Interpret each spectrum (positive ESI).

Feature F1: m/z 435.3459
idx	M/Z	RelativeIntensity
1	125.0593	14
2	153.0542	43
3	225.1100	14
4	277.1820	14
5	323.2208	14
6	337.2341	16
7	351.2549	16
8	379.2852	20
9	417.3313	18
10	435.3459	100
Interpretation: Ion formula probably C27H47O4+. RT = 11.8 min.
Peak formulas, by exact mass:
435.3459 precursor
417.3313 C27H45O3+ loss of H2O
379.2852 C23H39O4+ loss of C4H8
337.2341 C20H33O4+ loss of C7H14
323.2208 C19H31O4+
225.1100 C12H17O4+
153.0542 C8H9O3+
125.0593 C7H9O2+

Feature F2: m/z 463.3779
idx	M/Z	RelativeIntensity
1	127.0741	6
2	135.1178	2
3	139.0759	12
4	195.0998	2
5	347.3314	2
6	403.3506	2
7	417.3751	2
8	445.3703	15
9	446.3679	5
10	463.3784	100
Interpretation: C29H51O4+; most likely C29H50O4 as [M+H]+. No structure assigned. RT = 11.6 min.
Peak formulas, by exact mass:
463.3784 precursor
347.3314 C24H43O+
195.0998 C11H15O3+
139.0759 C8H11O2+
127.0741 C7H11O2+
Candidates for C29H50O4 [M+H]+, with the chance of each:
0.21 CC(=O)C12OC(C)(CCCC(C)CCCC(C)CCCC(C)C)CCC1(O)C(=O)C(C)=C2C
0.11 Alpha-Tocospiro A, CC(=O)C1(O)C(C)=C(C)C(=O)C12CCC(C)(CCCC(C)CCCC(C)CCCC(C)C)O2
0.05 CCCCCCCCCCCCCCCCC(C)(O)CCC12OC1(C)C(=O)C(C)=C(C)C2=O
0.05 CC1=C2CCC(C)(CCCC(C)CCCC(C)CCCC(C)C)OC23OC3(C)C(C)(O)C1=O
0.03 CC1=C(C)C(=O)C2(C)OC(C)(CCCC(C)CCCC(C)CCCC(C)C)CCC2(O)C1=O
0.55 something else

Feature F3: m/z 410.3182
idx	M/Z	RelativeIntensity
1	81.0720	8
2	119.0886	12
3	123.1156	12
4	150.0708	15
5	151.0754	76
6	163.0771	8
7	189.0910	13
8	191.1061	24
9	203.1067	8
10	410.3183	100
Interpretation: Not annotated. RT = 11.6 min

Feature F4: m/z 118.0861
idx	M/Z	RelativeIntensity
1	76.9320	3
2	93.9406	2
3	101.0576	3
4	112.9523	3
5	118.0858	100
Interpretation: Composition C5H12NO2+; not identified further. This scan alone may not settle the call. RT = 11.4 min

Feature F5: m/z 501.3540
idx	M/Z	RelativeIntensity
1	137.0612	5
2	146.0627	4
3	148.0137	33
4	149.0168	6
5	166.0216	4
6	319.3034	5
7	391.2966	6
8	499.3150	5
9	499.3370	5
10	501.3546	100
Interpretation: C29H50NaO5+; most likely C29H50O5 as [M+Na]+. No structure assigned. This ion alone may not settle the call. RT = 11.5 min

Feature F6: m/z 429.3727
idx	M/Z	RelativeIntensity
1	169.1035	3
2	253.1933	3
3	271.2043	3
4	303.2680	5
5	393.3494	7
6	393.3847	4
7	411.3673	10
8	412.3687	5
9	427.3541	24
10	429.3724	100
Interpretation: Composition C29H49O2+; not identified further. RT = 11.6 min

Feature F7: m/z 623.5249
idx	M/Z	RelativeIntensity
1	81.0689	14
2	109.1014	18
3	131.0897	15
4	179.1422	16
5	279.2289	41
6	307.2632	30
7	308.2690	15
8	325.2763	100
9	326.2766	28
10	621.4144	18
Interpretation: C38H71O6+; most likely C38H70O6 as [M+H]+. No structure assigned. RT = 11.8 min

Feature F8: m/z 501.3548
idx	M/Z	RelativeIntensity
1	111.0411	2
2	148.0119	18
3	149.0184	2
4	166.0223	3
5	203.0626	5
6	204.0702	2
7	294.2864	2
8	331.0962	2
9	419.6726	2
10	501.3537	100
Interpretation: C29H50NaO5+; most likely C29H50O5 as [M+Na]+. No structure assigned. This ion alone may not settle the call. RT = 11.6 min.
Peak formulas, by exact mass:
501.3537 precursor
148.0119 C6H5NaO3+•
111.0411 C4H8NaO2+

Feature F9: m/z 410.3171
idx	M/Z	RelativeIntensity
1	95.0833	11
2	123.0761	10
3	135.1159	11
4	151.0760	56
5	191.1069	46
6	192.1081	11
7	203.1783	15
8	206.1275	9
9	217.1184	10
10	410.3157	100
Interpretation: Small ions: 151.0760 C9H11O2+, 135.1159 C10H15+. RT = 11.6 min

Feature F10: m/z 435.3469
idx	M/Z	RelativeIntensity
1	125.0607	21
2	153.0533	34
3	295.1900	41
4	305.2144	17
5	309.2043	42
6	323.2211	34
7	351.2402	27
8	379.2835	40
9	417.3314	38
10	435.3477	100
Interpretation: Ion formula probably C27H47O4+. RT = 11.8 min.
Peak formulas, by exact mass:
435.3477 precursor
417.3314 C27H45O3+ loss of H2O
379.2835 C23H39O4+ loss of C4H8
323.2211 C19H31O4+
309.2043 C18H29O4+
295.1900 C17H27O4+
153.0533 C8H9O3+

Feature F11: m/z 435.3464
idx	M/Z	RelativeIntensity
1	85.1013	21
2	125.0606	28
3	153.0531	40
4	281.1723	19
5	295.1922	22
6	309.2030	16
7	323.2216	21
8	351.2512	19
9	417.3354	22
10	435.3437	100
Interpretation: Ion formula probably C27H47O4+. RT = 11.8 min.
Peak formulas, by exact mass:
435.3437 precursor
417.3354 C27H45O3+ loss of H2O
351.2512 C21H35O4+ loss of C6H12
323.2216 C19H31O4+
309.2030 C18H29O4+
281.1723 C16H25O4+
153.0531 C8H9O3+
85.1013 C6H13+

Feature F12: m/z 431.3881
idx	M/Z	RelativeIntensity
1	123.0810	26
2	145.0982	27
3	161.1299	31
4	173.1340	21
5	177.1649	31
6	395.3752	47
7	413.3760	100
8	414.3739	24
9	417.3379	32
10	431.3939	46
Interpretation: Composition C29H51O2+; not identified further. Some main peaks are unassigned, so the spectrum may be mixed. RT = 11.8 min

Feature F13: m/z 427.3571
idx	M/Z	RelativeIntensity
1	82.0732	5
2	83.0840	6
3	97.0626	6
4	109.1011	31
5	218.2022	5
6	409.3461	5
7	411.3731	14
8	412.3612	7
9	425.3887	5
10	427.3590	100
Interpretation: Ion formula probably C29H47O2+. RT = 11.4 min

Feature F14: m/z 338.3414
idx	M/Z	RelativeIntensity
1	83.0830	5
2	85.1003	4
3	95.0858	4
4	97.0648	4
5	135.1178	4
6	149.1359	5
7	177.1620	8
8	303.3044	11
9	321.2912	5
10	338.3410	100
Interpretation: Composition C22H44NO+; not identified further. RT = 11.3 min

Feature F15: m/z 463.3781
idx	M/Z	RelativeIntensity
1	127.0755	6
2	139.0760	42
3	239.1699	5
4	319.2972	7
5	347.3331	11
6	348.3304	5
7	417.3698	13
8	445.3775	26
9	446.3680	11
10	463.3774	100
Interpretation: Ion formula probably C29H51O4+. RT = 11.6 min.
Peak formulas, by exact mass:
463.3774 precursor
417.3698 C28H49O2+ loss of CH2O2
319.2972 C22H39O+
139.0760 C8H11O2+
127.0755 C7H11O2+

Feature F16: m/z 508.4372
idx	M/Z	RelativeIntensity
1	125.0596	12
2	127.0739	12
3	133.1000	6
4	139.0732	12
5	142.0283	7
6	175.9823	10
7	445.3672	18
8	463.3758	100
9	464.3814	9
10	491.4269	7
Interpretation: Precursor loses C2H7N to 463.3758. Candidate ion formulas, none certain: C31H58NO4+ (score 0.64, explains 59%). If C31H58NO4+: fragments: 463.3758 C29H51O4+, 445.3672 C29H49O3+, 133.1000 C10H13+, 127.0739 C7H11O2+, 125.0596 C7H9O2+. RT = 11.6 min

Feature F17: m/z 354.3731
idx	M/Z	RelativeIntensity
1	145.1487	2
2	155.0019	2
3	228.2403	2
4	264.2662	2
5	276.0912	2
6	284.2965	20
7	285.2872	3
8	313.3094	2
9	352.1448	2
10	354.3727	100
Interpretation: Ion formula probably C23H48NO+. RT = 11.8 min

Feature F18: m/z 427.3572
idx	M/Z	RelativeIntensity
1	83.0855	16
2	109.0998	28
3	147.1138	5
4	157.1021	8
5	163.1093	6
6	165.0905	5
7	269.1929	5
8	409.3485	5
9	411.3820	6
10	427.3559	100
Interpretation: Composition C29H47O2+; not identified further. RT = 11.4 min

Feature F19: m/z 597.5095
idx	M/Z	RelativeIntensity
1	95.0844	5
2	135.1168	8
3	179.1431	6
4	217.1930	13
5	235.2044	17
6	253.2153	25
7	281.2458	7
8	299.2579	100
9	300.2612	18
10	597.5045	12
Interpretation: Ion formula probably C36H69O6+. RT = 11.4 min.
Peak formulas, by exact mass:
597.5045 precursor
299.2579 C18H35O3+
281.2458 C18H33O2+
253.2153 C16H29O2+
235.2044 C16H27O+
217.1930 C16H25+
179.1431 C12H19O+
135.1168 C10H15+
95.0844 C7H11+

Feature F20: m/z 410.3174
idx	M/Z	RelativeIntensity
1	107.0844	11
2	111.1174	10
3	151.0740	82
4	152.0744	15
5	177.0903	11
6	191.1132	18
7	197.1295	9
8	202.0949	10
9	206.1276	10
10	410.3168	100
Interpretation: Small ions: 111.1174 C8H15+. RT = 11.5 min

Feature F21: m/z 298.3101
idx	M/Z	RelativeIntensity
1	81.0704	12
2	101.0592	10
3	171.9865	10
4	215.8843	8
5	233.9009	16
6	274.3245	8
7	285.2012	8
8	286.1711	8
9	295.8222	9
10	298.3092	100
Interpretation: Ion formula probably C19H40NO+. This scan alone may not settle the call. RT = 11.7 min

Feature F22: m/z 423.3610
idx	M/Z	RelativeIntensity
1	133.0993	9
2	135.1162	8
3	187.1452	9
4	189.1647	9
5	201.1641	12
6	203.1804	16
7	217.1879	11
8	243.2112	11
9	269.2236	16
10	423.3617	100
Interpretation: Composition C30H47O+; not identified further. This scan alone may not settle the call. RT = 11.3 min

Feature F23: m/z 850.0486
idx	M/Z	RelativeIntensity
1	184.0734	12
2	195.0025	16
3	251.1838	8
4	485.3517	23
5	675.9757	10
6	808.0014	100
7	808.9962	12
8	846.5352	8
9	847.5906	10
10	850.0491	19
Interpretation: Precursor loses C3H6 to 808.0014. RT = 11.6 min

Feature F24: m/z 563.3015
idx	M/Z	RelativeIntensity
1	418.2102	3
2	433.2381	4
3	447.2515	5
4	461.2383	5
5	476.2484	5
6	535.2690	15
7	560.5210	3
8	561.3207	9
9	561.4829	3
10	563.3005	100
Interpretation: Precursor loses C2H4 to 535.2690. RT = 11.5 min

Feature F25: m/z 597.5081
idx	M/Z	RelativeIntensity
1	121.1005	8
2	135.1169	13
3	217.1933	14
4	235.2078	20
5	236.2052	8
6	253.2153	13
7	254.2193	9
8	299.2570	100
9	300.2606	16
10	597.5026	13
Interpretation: Ion formula probably C36H69O6+. RT = 11.4 min.
Peak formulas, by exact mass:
597.5026 precursor
299.2570 C18H35O3+
253.2153 C16H29O2+
217.1933 C16H25+
135.1169 C10H15+
121.1005 C9H13+

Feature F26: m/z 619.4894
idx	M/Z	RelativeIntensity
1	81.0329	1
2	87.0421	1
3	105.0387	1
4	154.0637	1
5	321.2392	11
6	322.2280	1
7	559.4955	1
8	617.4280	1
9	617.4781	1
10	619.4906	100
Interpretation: Ion formula probably C36H68NaO6+. This ion alone may not settle the call. RT = 11.4 min.
Peak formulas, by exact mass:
619.4906 precursor
81.0329 C5H5O+

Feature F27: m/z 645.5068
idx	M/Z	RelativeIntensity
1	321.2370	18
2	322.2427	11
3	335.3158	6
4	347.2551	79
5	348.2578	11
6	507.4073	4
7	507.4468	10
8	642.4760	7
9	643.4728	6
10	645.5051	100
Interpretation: Ion formula probably C38H70NaO6+. This scan alone may not settle the call. RT = 11.8 min.
Peak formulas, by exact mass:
645.5051 precursor
321.2370 C18H34NaO3+
Candidates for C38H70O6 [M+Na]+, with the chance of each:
0.10 CCCCCCCCC1OC1CCCCCCCC(=O)OCCOC(=O)CCCCCCCC1OC1CCCCCCCC
0.09 CCCCCCC(O)CC=CCCCCCCCC(=O)OCCOC(=O)CCCCCCCC=CCC(O)CCCCCC
0.81 something else

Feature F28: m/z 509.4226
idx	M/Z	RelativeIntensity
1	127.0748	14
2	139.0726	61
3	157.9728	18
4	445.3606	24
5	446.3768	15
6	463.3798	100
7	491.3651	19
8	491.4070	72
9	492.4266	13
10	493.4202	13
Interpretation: Ion formula probably C31H57O5+. RT = 11.6 min

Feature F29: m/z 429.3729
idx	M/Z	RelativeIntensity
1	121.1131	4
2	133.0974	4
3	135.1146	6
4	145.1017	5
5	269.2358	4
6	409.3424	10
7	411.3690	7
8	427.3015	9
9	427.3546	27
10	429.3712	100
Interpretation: Ion formula probably C29H49O2+. RT = 11.6 min

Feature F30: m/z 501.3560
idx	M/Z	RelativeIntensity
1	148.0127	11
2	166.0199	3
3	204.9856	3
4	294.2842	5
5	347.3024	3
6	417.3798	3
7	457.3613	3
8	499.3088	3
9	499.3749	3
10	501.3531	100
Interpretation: Composition C29H50NaO5+; not identified further. This ion alone may not settle the call. RT = 11.6 min

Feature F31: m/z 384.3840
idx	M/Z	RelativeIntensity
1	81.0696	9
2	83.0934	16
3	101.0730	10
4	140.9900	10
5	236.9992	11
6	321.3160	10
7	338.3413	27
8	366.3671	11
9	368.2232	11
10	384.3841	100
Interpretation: Composition C24H50NO2+; not identified further. RT = 11.7 min

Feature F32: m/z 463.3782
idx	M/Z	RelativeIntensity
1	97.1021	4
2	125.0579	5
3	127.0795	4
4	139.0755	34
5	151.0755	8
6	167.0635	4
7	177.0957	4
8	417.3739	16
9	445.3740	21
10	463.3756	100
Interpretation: Ion formula probably C29H51O4+. RT = 11.6 min.
Peak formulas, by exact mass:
417.3739 C28H49O2+ loss of CH2O2
151.0755 C9H11O2+
139.0755 C8H11O2+
Candidates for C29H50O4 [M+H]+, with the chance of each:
0.19 Alpha-Tocospiro A, CC(=O)C1(O)C(C)=C(C)C(=O)C12CCC(C)(CCCC(C)CCCC(C)CCCC(C)C)O2
0.06 CC(=O)C12OC(C)(CCCC(C)CCCC(C)CCCC(C)C)CCC1(O)C(=O)C(C)=C2C
0.05 CC1=C2CCC(C)(CCCC(C)CCCC(C)CCCC(C)C)OC23OC3(C)C(C)(O)C1=O
0.70 something else

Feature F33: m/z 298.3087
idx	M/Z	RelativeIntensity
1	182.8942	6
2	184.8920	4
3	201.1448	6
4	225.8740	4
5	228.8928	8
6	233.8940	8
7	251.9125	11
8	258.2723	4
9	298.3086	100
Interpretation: Ion formula probably C19H40NO+. This scan alone may not settle the call. RT = 11.7 min

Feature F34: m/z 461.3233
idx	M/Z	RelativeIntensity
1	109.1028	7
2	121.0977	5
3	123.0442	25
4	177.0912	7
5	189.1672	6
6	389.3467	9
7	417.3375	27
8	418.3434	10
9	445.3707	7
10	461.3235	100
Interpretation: Small ions: 123.0442 C7H7O2+. RT = 11.4 min

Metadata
Species: Mus musculus
Acquired on: maXis
Study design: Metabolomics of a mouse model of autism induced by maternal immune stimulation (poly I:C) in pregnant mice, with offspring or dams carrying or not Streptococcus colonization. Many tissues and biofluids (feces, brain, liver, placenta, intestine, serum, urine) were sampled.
Sample: material: feces
Study: CalTech murine model autism study 2nd set
MassIVE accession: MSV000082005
